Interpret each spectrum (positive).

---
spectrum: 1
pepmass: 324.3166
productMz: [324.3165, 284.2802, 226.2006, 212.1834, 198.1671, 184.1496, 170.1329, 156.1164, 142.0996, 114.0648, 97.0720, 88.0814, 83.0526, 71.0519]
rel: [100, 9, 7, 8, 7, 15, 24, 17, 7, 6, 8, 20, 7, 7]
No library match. No confident formula. RT 307 s.

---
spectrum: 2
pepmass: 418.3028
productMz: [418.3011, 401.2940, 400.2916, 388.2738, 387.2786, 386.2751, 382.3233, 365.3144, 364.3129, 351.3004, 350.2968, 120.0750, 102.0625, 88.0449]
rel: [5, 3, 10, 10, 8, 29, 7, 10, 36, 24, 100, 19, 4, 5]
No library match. No confident formula. Precursor loses H2O to 400.2916, CH4O to 386.2751. RT 270 s.

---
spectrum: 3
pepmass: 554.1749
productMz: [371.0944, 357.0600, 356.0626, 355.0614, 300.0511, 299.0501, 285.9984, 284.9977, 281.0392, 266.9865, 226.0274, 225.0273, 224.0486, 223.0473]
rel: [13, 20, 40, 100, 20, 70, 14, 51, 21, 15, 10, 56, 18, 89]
Best ion formula, uncertain: C26H29ClN7O3S+. Another ion of the same compound would help confirm this. (p = 0.58). RT 301 s.

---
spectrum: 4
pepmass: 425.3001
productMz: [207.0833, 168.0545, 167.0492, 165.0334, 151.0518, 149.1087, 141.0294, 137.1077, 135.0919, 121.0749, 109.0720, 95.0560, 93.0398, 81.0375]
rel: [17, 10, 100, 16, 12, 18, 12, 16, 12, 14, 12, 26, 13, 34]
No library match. No confident formula. Low-mass fragments fit 141.0294 C5H5N2O3+, 137.1077 C8H13N2+, 135.0919 C8H11N2+. RT 351 s.

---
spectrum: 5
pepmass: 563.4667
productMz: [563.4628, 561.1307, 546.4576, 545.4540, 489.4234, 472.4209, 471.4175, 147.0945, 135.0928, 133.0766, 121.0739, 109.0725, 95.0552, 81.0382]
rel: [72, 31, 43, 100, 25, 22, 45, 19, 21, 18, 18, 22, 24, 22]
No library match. No confident formula. Precursor loses H2O to 545.4540. Low-mass fragments fit 133.0766 C8H9N2+. RT 324 s.

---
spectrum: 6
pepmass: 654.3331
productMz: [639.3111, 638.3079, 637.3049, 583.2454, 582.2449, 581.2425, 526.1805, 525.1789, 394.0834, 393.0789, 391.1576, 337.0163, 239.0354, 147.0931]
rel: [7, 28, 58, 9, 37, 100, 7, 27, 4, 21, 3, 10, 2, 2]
Best ion formula, uncertain: C33H54NO8P2+. This spectrum alone may not be enough to confirm it. (p = 0.65). RT 293 s.
Annotated peaks: 637.3049 = C33H51O8P2+ (loss of NH3) | 581.2425 = C29H43O8P2+ (loss of C4H11N) | 525.1789 = C25H35O8P2+ (loss of C8H19N)
Chance of each structure for C33H50O8P2 [M+NH4]+: CC(C)(C)c1ccc(OP2(=O)OCC3(CO2)COP(=O)(Oc2ccc(C(C)(C)C)cc2C(C)(C)C)OC3)c(C(C)(C)C)c1 0.30 | none of these 0.70

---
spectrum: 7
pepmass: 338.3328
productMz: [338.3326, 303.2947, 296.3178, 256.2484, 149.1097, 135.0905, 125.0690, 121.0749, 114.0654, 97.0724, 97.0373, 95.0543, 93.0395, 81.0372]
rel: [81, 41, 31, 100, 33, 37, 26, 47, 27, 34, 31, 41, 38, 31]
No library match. No confident formula. Precursor loses H2O + NH3 to 303.2947. RT 390 s.

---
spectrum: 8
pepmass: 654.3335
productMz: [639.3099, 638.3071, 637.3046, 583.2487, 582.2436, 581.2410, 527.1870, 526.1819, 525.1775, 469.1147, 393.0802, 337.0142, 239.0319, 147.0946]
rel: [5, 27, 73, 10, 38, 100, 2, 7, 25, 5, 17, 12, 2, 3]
Best ion formula, uncertain: C33H54NO8P2+. This spectrum alone may not be enough to confirm it. (p = 0.65). RT 292 s.
Annotated peaks: 637.3046 = C33H51O8P2+ (loss of NH3) | 581.2410 = C29H43O8P2+ (loss of C4H11N)
Chance of each structure for C33H50O8P2 [M+NH4]+: CC(C)(C)c1ccc(OP2(=O)OCC3(CO2)COP(=O)(Oc2ccc(C(C)(C)C)cc2C(C)(C)C)OC3)c(C(C)(C)C)c1 0.30 | none of these 0.70

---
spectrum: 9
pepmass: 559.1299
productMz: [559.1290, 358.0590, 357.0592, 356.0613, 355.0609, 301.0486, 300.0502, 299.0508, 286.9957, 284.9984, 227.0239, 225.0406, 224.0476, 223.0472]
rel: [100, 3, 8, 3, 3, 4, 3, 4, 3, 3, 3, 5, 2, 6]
Best ion formula, uncertain: C26H25ClN6NaO3S+. This scan alone may not settle the call. (p = 0.74). RT 302 s.
Annotated peaks: 559.1290 = C26H25ClN6NaO3S+ precursor | 357.0592 = C22H13O3S+
Chance of each structure for C26H25ClN6O3S [M+Na]+: N#CCCN(C1CCCC1)S(=O)(=O)c1ccc(Nc2ncc3c(n2)-c2ccc(Cl)cc2NC(=O)C3)cc1 0.08 | [C-]#[N+]CCN(C1CCCC1)S(=O)(=O)c1ccc(Nc2ncc3c(n2)-c2ccc(Cl)cc2NC(=O)C3)cc1 0.03 | none of these 0.89

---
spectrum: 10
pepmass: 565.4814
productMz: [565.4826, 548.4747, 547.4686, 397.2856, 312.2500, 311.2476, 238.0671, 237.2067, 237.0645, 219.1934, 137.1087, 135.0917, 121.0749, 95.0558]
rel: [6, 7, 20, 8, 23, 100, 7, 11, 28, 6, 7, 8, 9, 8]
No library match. No confident formula. Precursor loses H2O to 547.4686. Low-mass fragments fit 135.0917 C8H11N2+. RT 415 s.

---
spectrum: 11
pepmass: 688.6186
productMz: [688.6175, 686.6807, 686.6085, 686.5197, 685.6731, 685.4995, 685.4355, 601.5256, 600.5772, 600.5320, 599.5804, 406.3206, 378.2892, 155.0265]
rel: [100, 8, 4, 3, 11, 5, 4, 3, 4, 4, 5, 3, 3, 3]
Reads as inorganic or metal-containing ion. This scan alone may not settle the call. (p = 0.78). RT 386 s.

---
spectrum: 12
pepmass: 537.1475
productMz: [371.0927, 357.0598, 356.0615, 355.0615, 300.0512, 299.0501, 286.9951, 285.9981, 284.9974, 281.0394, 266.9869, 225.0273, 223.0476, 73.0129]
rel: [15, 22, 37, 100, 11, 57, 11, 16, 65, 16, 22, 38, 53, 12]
Best ion formula, uncertain: C26H26ClN6O3S+. Another ion of the same compound would help confirm this. (p = 0.65). RT 298 s.
Annotated peaks: 356.0615 = C18H15ClN3OS+ (loss of C8H11N3O2)

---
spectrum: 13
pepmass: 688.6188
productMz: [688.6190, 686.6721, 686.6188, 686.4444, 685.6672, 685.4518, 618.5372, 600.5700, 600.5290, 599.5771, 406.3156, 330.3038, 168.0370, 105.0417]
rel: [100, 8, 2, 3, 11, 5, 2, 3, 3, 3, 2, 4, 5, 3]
Reads as inorganic or metal-containing ion. This scan alone may not settle the call. (p = 0.78). RT 381 s.

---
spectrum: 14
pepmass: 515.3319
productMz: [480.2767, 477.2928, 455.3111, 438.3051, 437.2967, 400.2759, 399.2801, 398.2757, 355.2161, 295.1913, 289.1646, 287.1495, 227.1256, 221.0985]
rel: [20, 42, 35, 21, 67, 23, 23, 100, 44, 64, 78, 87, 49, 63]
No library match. No confident formula. Precursor loses C2H4O2 to 455.3111. RT 286 s.

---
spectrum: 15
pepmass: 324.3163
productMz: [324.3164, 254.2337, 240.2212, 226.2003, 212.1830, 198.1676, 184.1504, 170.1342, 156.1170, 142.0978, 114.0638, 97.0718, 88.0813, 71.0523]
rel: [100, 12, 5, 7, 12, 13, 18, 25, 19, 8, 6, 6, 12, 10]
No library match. No confident formula. RT 309 s.

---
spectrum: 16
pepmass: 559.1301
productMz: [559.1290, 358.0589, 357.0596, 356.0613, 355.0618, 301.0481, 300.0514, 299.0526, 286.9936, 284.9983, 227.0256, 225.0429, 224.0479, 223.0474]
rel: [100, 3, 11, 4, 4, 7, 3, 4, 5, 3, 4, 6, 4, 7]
Best ion formula, uncertain: C26H25ClN6NaO3S+. This scan alone may not settle the call. (p = 0.74). RT 297 s.
Annotated peaks: 559.1290 = C26H25ClN6NaO3S+ precursor | 299.0526 = C20H11OS+
Chance of each structure for C26H25ClN6O3S [M+Na]+: N#CCCN(C1CCCC1)S(=O)(=O)c1ccc(Nc2ncc3c(n2)-c2ccc(Cl)cc2NC(=O)C3)cc1 0.08 | [C-]#[N+]CCN(C1CCCC1)S(=O)(=O)c1ccc(Nc2ncc3c(n2)-c2ccc(Cl)cc2NC(=O)C3)cc1 0.03 | none of these 0.89

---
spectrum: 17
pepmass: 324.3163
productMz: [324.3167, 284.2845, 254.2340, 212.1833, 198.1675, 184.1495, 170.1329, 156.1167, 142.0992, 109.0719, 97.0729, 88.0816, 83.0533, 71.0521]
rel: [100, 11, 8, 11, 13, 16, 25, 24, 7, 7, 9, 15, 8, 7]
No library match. No confident formula. RT 305 s.

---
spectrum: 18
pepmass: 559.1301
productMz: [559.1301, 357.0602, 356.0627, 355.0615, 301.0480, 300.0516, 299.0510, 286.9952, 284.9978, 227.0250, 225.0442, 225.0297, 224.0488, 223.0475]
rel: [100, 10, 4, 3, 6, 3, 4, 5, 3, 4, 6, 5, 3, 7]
Best ion formula, uncertain: C26H25ClN6NaO3S+. This scan alone may not settle the call. (p = 0.74). RT 299 s.
Chance of each structure for C26H25ClN6O3S [M+Na]+: N#CCCN(C1CCCC1)S(=O)(=O)c1ccc(Nc2ncc3c(n2)-c2ccc(Cl)cc2NC(=O)C3)cc1 0.08 | [C-]#[N+]CCN(C1CCCC1)S(=O)(=O)c1ccc(Nc2ncc3c(n2)-c2ccc(Cl)cc2NC(=O)C3)cc1 0.03 | none of these 0.89

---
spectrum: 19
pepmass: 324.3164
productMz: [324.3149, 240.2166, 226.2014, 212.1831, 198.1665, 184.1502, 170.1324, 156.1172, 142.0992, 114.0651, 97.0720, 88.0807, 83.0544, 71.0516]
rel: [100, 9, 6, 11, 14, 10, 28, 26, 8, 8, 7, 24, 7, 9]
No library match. No confident formula. RT 310 s.

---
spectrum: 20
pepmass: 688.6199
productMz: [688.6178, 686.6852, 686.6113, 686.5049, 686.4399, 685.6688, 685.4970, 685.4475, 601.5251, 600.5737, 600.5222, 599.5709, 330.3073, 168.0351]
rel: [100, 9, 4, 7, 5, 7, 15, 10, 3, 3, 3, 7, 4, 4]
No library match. No confident formula. RT 412 s.

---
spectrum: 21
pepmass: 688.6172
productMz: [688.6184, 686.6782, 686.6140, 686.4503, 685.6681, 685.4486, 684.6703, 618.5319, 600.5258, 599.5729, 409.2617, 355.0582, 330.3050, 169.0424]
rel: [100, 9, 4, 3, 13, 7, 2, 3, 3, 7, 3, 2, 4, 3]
Reads as inorganic or metal-containing ion. This scan alone may not settle the call. (p = 0.75). RT 383 s.

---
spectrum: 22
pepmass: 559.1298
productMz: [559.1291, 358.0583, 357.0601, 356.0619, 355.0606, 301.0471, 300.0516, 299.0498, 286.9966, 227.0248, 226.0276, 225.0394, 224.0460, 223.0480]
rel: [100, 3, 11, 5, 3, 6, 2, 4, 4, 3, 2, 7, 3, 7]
Best ion formula, uncertain: C26H25ClN6NaO3S+. This scan alone may not settle the call. (p = 0.74). RT 296 s.
Annotated peaks: 559.1291 = C26H25ClN6NaO3S+ precursor | 356.0619 = C18H15ClN3OS+ | 226.0276 = C8H8N3O3S+ | 225.0394 = C8H11ClN2NaO2+ | 223.0480 = C11H8N2NaO2+
Chance of each structure for C26H25ClN6O3S [M+Na]+: N#CCCN(C1CCCC1)S(=O)(=O)c1ccc(Nc2ncc3c(n2)-c2ccc(Cl)cc2NC(=O)C3)cc1 0.08 | [C-]#[N+]CCN(C1CCCC1)S(=O)(=O)c1ccc(Nc2ncc3c(n2)-c2ccc(Cl)cc2NC(=O)C3)cc1 0.03 | none of these 0.89

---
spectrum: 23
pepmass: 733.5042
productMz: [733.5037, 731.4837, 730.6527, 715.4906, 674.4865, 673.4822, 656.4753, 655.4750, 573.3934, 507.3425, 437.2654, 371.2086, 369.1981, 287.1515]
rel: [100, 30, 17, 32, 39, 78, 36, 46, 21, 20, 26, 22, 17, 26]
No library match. No confident formula. Precursor loses H2O to 715.4906, C2H4O2 to 673.4822. RT 382 s.

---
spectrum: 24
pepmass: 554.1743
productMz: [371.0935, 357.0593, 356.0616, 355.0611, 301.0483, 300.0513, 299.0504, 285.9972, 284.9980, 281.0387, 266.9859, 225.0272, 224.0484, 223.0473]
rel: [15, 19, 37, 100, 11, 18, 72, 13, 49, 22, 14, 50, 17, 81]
Best ion formula, uncertain: C26H29ClN7O3S+. Another ion of the same compound would help confirm this. (p = 0.67). RT 298 s.
Annotated peaks: 355.0611 = C15H11N6O3S+ (loss of C11H18ClN) | 301.0483 = C14H10ClN4O2+ | 299.0504 = C14H16ClO3S+ | 285.9972 = C14H7ClN2OS+•

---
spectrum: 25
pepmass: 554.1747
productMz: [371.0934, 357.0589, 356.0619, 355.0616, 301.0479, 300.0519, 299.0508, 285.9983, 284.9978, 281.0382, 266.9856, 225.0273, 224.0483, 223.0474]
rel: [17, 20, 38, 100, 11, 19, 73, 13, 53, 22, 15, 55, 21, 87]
Best ion formula, uncertain: C26H29ClN7O3S+. Another ion of the same compound would help confirm this. (p = 0.61). RT 300 s.
Annotated peaks: 356.0619 = C18H15ClN3OS+ (loss of C8H14N4O2) | 299.0508 = C14H16ClO3S+

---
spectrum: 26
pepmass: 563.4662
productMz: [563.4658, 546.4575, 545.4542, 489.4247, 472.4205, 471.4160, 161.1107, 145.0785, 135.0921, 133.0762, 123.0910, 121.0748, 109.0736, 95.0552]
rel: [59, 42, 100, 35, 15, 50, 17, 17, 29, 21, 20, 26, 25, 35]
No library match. No confident formula. Precursor loses H2O to 545.4542. Low-mass fragments fit 135.0921 C8H11N2+, 133.0762 C8H9N2+. RT 328 s.

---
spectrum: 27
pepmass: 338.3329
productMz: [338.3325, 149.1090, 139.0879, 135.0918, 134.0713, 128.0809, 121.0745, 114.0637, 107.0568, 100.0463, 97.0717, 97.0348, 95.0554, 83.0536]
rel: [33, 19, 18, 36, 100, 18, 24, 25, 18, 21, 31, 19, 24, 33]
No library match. No confident formula. Low-mass fragments fit 135.0918 C8H11N2+, 134.0713 C7H8N3+. RT 353 s.

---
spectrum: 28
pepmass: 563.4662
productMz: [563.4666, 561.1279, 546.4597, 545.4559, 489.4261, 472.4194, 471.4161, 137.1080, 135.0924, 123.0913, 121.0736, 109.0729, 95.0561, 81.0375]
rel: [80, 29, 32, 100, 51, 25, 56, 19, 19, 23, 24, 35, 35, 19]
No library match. No confident formula. Precursor loses H2O to 545.4559. Low-mass fragments fit 137.1080 C8H13N2+, 123.0913 C7H11N2+. RT 325 s.

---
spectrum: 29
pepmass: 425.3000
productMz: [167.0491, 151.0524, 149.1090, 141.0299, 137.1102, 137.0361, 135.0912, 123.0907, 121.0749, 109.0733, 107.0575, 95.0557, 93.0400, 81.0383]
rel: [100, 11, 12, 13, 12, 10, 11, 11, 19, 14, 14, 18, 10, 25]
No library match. No confident formula. Low-mass fragments fit 141.0299 C5H5N2O3+, 135.0912 C8H11N2+. RT 350 s.

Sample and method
Organism or sample type: Lyngbya sp.
Instrument: impact HD
Sample metadata: extract: dichloromethane-methanol (2:1); setting: Papua New Guinea; shrimp association: shrimp; latitude and longitude as deposited: 4.27 S, 152.34 E; material: cyanobacterial biomass
Data set: Moorena bouillonii extracts
Repository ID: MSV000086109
